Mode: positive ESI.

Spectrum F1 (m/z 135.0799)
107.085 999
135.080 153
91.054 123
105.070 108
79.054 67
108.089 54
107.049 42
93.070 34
Ion C9H11O+, likely [M+H]+ of C9H10O; structure open. Class: Benzene and substituted derivatives. Retention 277 s.
Ranked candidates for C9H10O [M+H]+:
3,4-Dimethylbenzaldehyde, Cc1ccc(C=O)cc1C 15%
2,4-Dimethylbenzaldehyde, Cc1ccc(C=O)c(C)c1 7%
3,5-Dimethylbenzaldehyde, Cc1cc(C)cc(C=O)c1 4%
not listed 74%
Peak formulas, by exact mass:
m/z 79.054 C6H7+ loss of C3H4O
m/z 91.054 C7H7+ loss of C2H4O
m/z 105.070 C8H9+ loss of CH2O
m/z 107.049 C7H7O+ loss of C2H4
m/z 107.085 C8H11+ loss of CO
m/z 135.080 C9H11O+ precursor

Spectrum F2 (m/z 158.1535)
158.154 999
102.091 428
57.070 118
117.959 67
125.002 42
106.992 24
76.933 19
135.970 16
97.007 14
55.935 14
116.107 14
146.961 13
Ion C9H20NO+, likely [M+H]+ of C9H19NO; structure open. A better scan would help confirm this. Retention 275 s.
Peak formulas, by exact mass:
m/z 57.070 C4H9+ loss of C5H11NO
m/z 102.091 C5H12NO+ loss of C4H8
m/z 158.154 C9H20NO+ precursor

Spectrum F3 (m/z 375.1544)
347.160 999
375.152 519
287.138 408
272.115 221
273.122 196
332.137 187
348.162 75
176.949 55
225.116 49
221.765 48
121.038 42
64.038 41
Ion C19H23N2O6+, likely [M+H]+ of C19H22N2O6; structure open. Retention 276 s.
Ranked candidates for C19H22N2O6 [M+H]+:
Cc1c(C=O)[nH]c(Cc2[nH]c(C=O)c(C)c2CCC(=O)O)c1CCC(=O)O 27%
COC(=O)CCc1c(C=O)[nH]c(C=C2NC(=O)C(CCC(=O)O)=C2C)c1C (in silico) 4%
COC(=O)CCc1c(C=C2NC(=O)C(C)=C2CCC(=O)O)[nH]c(C=O)c1C (in silico) 3%
not listed 66%
Peak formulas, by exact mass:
m/z 272.115 C15H16N2O3+•
m/z 287.138 C16H19N2O3+ loss of C3H4O3
m/z 332.137 C17H20N2O5+•
m/z 347.160 C18H23N2O5+ loss of CO
m/z 375.152 C19H23N2O6+ precursor

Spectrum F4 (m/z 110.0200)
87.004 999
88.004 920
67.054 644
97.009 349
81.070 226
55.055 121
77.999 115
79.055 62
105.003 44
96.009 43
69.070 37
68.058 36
Probably not a sample metabolite as such: magnesium adduct ion, MgC2H4N3O+. Retention 277 s.

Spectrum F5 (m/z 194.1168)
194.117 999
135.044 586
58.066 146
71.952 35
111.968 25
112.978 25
Ion C11H16NO2+, likely [M]+ of C11H16NO2; structure open. Retention 281 s.
Ranked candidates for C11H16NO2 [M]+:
(4-carboxyphenyl)methyl-trimethylazanium, C[N+](C)(C)Cc1ccc(C(=O)O)cc1 48%
(3-carboxyphenyl)methyl-trimethylazanium, C[N+](C)(C)Cc1cccc(C(=O)O)c1 3%
not listed 49%
Peak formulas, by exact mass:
m/z 58.066 C3H8N+ loss of C8H8O2
m/z 135.044 C8H7O2+ loss of C3H9N
m/z 194.117 C11H16NO2+ precursor

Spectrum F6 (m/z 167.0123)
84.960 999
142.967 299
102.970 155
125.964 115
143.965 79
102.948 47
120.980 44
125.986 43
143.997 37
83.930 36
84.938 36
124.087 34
Reads as inorganic or metal-containing ion. Retention 275 s.

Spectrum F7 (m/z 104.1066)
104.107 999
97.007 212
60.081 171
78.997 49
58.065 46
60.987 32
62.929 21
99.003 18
Ion formula C5H14NO+; adduct and structure open. Retention 274 s.

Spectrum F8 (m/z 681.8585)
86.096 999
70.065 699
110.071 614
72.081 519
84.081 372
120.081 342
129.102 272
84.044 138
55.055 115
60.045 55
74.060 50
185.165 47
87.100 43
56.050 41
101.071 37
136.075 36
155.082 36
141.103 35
Fragments with one fitting formula: 129.102 C6H13N2O+, 120.081 C8H10N+, 110.071 C5H8N3+, 86.096 C5H12N+, 84.081 C5H10N+, 84.044 C4H6NO+, 72.081 C4H10N+, 70.065 C4H8N+, 60.045 C2H6NO+, 55.055 C4H7+. Retention 273 s.

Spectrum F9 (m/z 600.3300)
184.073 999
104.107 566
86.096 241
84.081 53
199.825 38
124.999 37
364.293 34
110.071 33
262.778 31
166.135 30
Ion C30H51NO9P+, likely [M+H]+ of C30H50NO9P; structure open. Class: Glycerophospholipids. Retention 278 s.
Peak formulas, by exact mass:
m/z 84.081 C5H10N+
m/z 86.096 C5H12N+
m/z 104.107 C5H14NO+
m/z 184.073 C5H15NO4P+

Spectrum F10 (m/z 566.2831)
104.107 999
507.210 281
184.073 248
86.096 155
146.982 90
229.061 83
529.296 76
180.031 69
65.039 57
Losses from the precursor: C3H9N to 507.210. Fragments with one fitting formula: 104.107 C5H14NO+, 86.096 C5H12N+, 65.039 C5H5+. Retention 277 s.

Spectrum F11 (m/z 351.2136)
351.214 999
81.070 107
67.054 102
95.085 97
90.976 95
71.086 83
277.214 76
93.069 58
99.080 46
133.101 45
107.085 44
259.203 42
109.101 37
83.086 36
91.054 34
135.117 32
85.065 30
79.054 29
Best ion formula, uncertain: C18H32NaO5+. A better scan would help confirm this. Retention 281 s.
Peak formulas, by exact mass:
m/z 67.054 C5H7+
m/z 71.086 C5H11+
m/z 79.054 C6H7+
m/z 81.070 C6H9+
m/z 83.086 C6H11+
m/z 85.065 C5H9O+
m/z 91.054 C7H7+
m/z 93.069 C7H9+
m/z 95.085 C7H11+
m/z 99.080 C6H11O+
m/z 107.085 C8H11+
m/z 109.101 C8H13+
m/z 133.101 C10H13+
m/z 135.117 C10H15+
m/z 259.203 C16H28NaO+ loss of C2H4O4
m/z 277.214 C16H30NaO2+ loss of C2H2O3
m/z 351.214 C18H32NaO5+ precursor

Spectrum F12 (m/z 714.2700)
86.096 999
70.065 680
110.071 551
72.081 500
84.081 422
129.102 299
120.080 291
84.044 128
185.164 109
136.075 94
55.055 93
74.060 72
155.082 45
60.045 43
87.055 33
Formula candidates: C23H48N5O18S+ (98% of fragment height). Fragments with one fitting formula: 129.102 C6H13N2O+, 120.080 C8H10N+, 110.071 C5H8N3+, 86.096 C5H12N+, 84.081 C5H10N+, 84.044 C4H6NO+, 74.060 C3H8NO+, 72.081 C4H10N+, 70.065 C4H8N+, 55.055 C4H7+. Retention 272 s.

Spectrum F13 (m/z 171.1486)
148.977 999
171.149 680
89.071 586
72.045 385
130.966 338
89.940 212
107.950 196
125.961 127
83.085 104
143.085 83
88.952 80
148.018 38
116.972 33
Best ion formula, uncertain: C9H19N2O+. Retention 279 s.

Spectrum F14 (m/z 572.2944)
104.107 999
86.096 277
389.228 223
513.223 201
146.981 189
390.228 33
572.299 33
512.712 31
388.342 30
Best ion formula, uncertain: C26H48NNaO9P+. Retention 280 s.
Peak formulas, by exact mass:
m/z 86.096 C5H12N+
m/z 104.107 C5H14NO+
m/z 146.981 C2H5NaO4P+
m/z 513.223 C23H39NaO9P+ loss of C3H9N
m/z 572.299 C26H48NNaO9P+ precursor

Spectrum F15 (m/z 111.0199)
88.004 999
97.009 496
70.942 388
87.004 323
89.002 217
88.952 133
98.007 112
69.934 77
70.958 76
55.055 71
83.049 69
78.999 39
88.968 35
No annotation. Retention 277 s.

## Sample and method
Source: Mus musculus
Instrument: Q Exactive
Study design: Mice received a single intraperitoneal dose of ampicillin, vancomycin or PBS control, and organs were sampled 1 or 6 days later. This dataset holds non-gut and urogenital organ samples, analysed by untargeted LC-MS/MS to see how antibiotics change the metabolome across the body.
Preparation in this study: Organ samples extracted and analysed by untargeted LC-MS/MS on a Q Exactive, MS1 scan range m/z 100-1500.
Material: heart
Sex: female
Project: ABX 3D Mouse Plates 22-28
Accession: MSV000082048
